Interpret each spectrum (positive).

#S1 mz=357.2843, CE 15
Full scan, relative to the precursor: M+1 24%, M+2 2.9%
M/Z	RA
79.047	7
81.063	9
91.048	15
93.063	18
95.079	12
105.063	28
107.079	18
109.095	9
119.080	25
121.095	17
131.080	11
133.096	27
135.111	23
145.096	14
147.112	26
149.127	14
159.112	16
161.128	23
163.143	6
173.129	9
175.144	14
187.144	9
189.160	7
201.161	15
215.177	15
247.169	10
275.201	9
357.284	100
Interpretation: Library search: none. No confident formula. Retention time: 10.0 min.

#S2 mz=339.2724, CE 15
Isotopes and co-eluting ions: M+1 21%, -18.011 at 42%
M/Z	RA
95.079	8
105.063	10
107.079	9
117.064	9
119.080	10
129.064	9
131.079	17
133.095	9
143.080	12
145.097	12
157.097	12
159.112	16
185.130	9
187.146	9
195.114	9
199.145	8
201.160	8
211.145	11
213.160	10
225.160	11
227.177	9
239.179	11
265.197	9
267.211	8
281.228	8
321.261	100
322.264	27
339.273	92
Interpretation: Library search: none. Tentative formulas, best first: C18H35N4O2+, score 0.73. If right, neutral C18H34N4O2, [M+H]+. Under C18H35N4O2+: main product ions: 321.261 C18H33N4O+, 225.160 C12H21N2O2+, 213.160 C11H21N2O2+, 211.145 C11H19N2O2+, 201.160 C10H21N2O2+, 199.145 C10H19N2O2+, 195.114 C10H15N2O2+, 159.112 C7H15N2O2+, 157.097 C7H13N2O2+, 145.097 C6H13N2O2+, 143.080 C6H11N2O2+, 133.095 C5H13N2O2+, 131.079 C5H11N2O2+, 129.064 C5H9N2O2+, 119.080 C4H11N2O2+, 117.064 C4H9N2O2+. Precursor loses H2O to 321.261. Retention time: 10.0 min.

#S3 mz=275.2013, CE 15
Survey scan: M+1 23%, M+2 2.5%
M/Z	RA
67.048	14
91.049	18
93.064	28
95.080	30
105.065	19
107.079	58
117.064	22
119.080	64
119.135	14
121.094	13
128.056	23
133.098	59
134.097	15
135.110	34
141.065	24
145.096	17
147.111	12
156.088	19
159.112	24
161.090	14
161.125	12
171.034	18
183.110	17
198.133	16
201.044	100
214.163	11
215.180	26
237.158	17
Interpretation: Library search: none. No confident formula. Precursor loses C2H4O2 to 215.180. Retention time: 10.0 min.

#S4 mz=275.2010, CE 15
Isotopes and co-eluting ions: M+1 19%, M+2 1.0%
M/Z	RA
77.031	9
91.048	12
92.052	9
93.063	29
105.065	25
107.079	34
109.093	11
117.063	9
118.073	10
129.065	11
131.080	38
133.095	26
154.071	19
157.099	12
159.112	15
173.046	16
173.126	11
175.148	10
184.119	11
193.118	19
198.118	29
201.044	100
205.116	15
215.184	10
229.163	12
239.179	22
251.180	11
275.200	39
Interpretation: Tentative composition C18H27O2+. This spectrum alone may not be enough to confirm it. Some main peaks are unassigned, so the spectrum may be mixed. Retention time: 10.0 min.

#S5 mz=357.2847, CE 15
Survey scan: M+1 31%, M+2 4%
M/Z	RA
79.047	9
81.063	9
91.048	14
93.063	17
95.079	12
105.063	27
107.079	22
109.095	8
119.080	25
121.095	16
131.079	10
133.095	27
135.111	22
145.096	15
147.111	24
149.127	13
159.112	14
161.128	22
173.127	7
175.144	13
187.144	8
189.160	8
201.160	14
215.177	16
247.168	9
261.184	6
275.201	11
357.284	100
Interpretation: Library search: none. No confident formula. Retention time: 10.0 min.

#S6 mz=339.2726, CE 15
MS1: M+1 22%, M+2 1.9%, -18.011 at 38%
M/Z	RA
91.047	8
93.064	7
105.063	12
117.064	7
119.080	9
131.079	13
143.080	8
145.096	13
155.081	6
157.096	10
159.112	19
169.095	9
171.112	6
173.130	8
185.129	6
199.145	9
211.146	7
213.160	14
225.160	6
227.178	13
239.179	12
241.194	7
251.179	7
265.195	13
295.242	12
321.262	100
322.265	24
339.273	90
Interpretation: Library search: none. Tentative formulas, best first: C18H35N4O2+, score 0.14. Precursor loses H2O to 321.262. Retention time: 10.0 min.

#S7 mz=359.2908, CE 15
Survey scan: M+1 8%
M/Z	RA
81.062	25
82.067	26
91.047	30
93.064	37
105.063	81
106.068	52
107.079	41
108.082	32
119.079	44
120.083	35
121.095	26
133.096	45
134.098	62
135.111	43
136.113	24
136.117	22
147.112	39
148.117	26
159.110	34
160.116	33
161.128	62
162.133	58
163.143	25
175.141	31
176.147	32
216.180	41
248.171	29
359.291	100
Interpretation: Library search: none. No confident formula. Retention time: 10.0 min.

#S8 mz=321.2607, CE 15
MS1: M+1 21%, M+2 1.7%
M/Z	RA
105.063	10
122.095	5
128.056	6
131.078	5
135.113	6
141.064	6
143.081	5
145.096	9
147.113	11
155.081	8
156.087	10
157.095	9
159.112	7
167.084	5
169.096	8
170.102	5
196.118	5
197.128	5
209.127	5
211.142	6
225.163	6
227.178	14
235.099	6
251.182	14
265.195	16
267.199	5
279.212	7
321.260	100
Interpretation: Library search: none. No confident formula. Precursor loses C3H6 to 279.212. Retention time: 10.0 min.

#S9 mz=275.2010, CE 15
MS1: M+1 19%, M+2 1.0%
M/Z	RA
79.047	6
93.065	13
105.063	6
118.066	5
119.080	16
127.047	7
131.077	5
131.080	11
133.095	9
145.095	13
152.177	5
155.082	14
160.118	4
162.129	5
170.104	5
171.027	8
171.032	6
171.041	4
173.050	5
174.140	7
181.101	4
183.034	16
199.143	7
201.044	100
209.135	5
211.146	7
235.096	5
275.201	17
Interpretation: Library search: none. No confident formula. Retention time: 10.0 min.

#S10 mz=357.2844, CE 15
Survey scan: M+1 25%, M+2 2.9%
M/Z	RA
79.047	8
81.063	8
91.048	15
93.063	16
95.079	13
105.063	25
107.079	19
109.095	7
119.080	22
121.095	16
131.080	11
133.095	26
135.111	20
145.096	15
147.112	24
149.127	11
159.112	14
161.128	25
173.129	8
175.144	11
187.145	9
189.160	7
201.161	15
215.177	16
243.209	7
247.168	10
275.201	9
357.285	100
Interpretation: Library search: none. No confident formula. Retention time: 10.0 min.

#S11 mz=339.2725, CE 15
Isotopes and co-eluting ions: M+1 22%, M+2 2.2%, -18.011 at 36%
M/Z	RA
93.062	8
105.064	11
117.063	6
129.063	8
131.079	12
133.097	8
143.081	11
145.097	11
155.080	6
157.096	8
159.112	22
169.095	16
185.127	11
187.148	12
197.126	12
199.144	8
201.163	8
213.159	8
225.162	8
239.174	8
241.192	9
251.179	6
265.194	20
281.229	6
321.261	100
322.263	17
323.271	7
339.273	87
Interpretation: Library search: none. Tentative formulas, best first: C18H35N4O2+, score 0.78. If right, neutral C18H34N4O2, [M+H]+. Under C18H35N4O2+: fragment formulas: 321.261 C18H33N4O+, 241.192 C13H25N2O2+, 239.174 C13H23N2O2+, 213.159 C11H21N2O2+, 201.163 C15H21+, 199.144 C10H19N2O2+, 197.126 C10H17N2O2+, 185.127 C9H17N2O2+, 169.095 C8H13N2O2+, 159.112 C7H15N2O2+, 157.096 C7H13N2O2+, 155.080 C7H11N2O2+, 145.097 C6H13N2O2+, 143.081 C6H11N2O2+, 133.097 C5H13N2O2+, 131.079 C5H11N2O2+, 105.064 C3H9N2O2+. Precursor loses H2O to 321.261. Retention time: 10.0 min.

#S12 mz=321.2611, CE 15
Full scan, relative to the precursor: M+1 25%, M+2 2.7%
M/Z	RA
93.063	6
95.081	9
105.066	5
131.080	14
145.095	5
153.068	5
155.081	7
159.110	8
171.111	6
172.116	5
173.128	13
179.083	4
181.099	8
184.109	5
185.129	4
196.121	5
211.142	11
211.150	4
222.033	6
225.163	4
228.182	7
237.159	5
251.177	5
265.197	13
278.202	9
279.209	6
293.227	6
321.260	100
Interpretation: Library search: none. No confident formula. Precursor loses C2H4 to 293.227, C4H8 to 265.197. Retention time: 10.0 min.

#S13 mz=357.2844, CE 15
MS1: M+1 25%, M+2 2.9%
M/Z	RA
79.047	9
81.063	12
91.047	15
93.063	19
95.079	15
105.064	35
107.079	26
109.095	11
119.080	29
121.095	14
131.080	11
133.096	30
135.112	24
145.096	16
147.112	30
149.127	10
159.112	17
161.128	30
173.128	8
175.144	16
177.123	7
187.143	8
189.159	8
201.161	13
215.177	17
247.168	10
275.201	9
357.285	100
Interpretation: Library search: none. Tentative formulas, best first: C18H37N4O3+, score 0.80. If right, neutral C18H36N4O3, [M+H]+. Under C18H37N4O3+: assigned ions: 215.177 C16H23+, 189.159 C9H21N2O2+, 187.143 C9H19N2O2+, 177.123 C7H17N2O3+, 175.144 C8H19N2O2+, 173.128 C8H17N2O2+, 161.128 C7H17N2O2+, 159.112 C7H15N2O2+, 149.127 C6H17N2O2+, 147.112 C6H15N2O2+, 145.096 C6H13N2O2+, 135.112 C5H15N2O2+, 133.096 C5H13N2O2+, 131.080 C5H11N2O2+, 121.095 C4H13N2O2+, 119.080 C4H11N2O2+, 107.079 C3H11N2O2+, 105.064 C3H9N2O2+. Retention time: 10.1 min.

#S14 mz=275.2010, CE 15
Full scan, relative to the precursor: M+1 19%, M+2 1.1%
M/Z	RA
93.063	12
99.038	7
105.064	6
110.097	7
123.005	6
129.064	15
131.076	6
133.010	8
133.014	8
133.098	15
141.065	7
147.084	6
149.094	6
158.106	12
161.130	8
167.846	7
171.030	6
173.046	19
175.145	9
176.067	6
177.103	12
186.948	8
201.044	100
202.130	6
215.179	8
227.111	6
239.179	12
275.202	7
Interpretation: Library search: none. No confident formula. Precursor loses 2 H2O to 239.179. Retention time: 10.1 min.

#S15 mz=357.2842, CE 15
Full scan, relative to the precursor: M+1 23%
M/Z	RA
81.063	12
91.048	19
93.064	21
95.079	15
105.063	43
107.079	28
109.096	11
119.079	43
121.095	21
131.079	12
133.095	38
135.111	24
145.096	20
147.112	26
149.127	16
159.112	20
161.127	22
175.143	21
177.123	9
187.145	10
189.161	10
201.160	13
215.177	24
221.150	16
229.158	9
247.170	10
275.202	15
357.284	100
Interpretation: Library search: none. No confident formula. Retention time: 10.1 min.

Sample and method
Instrument: Waters SYNAPT G2-S
